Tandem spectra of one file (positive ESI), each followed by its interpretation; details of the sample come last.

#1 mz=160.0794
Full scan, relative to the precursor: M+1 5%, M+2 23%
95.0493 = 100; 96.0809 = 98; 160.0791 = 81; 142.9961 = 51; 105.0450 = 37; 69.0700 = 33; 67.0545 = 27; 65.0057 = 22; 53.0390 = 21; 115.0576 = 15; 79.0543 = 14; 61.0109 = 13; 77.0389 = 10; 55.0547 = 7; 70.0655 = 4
[M+H]+ of C7H13NOS; best candidate, uncertain: 6-methylsulfinylhexanenitrile, C[S+]([O-])CCCCCC#N. RT = 898 s Energy setting: 30.
Chance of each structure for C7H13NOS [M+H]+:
6-methylsulfinylhexanenitrile, C[S+]([O-])CCCCCC#N (0.52)
6-(methylthio)hexanenitrile oxide, CSCCCCCC#[N+][O-] (0.07)
something else (0.41)
Assigned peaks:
53.0390: C4H5+
55.0547: C4H7+
61.0109: C2H5S+ (C5H9NO lost)
65.0057: CH5OS+ (C6H9N lost)
67.0545: C5H7+ (C2H7NOS lost)
69.0700: C5H9+ (C2H5NOS lost)
77.0389: C6H5+ (CH9NOS lost)
79.0543: C6H7+ (CH7NOS lost)
95.0493: C6H7O+ (CH7NS lost)
96.0809: C6H10N+ (CH4OS lost)
115.0576: C6H11S+ (CH3NO lost)
160.0791: precursor

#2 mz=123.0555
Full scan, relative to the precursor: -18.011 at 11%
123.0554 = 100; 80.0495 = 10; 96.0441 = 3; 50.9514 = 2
Ion C6H7N2O+, likely [M+H]+ of C6H6N2O; structure open. RT = 900 s Energy setting: 30.
Chance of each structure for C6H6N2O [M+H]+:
Nicotinamide, NC(=O)c1cccnc1 (0.48)
Isonicotinamide, NC(=O)c1ccncc1 (0.18)
4H-pyrrolo[1,2-e][1,2,5]oxadiazine, C1=NOc2cccn2C1 (0.03)
something else (0.31)
Assigned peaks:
80.0495: C5H6N+ (HNCO lost)
96.0441: C5H6NO+ (HCN lost)
123.0554: precursor

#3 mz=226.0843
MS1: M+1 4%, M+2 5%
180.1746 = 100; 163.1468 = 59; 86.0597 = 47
Ion formula C9H17KNO3+; adduct and structure open. This ion alone may not settle the call. RT = 899 s Energy setting: 30.

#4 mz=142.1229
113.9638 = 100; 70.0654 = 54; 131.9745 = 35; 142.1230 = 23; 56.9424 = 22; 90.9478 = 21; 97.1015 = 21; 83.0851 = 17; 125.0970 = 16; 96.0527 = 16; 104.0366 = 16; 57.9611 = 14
Best ion formula, uncertain: C8H16NO+. Much of the strong signal is not assigned to this ion. The spectrum may be mixed. RT = 900 s Energy setting: 30.

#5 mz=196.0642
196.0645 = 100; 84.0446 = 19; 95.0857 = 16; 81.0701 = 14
Ion C6H14NO4S+, likely [M+H]+ of C6H13NO4S; structure open. This scan alone may not settle the call. The spectrum may be mixed. RT = 897 s Energy setting: 30.
Chance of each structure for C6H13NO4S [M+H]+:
MES, O=S(=O)(O)CCN1CCOCC1 (0.10)
something else (0.90)
Assigned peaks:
81.0701: C6H9+
84.0446: C4H6NO+
196.0645: precursor

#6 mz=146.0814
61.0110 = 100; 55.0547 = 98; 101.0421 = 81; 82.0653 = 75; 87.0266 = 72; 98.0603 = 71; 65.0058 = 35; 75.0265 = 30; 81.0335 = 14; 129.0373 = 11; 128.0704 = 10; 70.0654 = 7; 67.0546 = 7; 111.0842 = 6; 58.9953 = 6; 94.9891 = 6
Ion formula C6H12NO3+; adduct and structure open. The spectrum may be mixed. RT = 898 s Energy setting: 30.

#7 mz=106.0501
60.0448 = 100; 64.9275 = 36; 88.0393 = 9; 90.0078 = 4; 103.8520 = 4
[M+H]+ of C3H7NO3; best candidate, uncertain: SERINE, NC(CO)C(=O)O. RT = 900 s Energy setting: 30.
Chance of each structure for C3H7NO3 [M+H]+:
SERINE, NC(CO)C(=O)O (0.61)
something else (0.39)
Assigned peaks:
60.0448: C2H6NO+ (CH2O2 lost)
88.0393: C3H6NO2+ (H2O lost)

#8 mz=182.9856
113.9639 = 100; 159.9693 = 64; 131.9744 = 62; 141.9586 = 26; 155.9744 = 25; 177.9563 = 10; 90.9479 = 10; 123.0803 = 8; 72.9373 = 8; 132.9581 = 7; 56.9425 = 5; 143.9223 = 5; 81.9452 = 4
Likely inorganic or metal-containing ion. RT = 898 s Energy setting: 30.

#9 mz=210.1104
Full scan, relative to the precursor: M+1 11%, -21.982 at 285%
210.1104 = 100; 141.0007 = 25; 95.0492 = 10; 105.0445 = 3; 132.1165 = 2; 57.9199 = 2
Ion formula C9H17NNaO3+; adduct and structure open. This ion alone may not settle the call. RT = 897 s Energy setting: 30.

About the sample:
Source: Arabidopsis thaliana
Mass spectrometer: Thermo Q Exactive HF hybrid Orbitrap
Material: plant tissue
Method: HILIC amide, positive mode
Dataset: Arabidopsis Nit1 knockout metabolomics
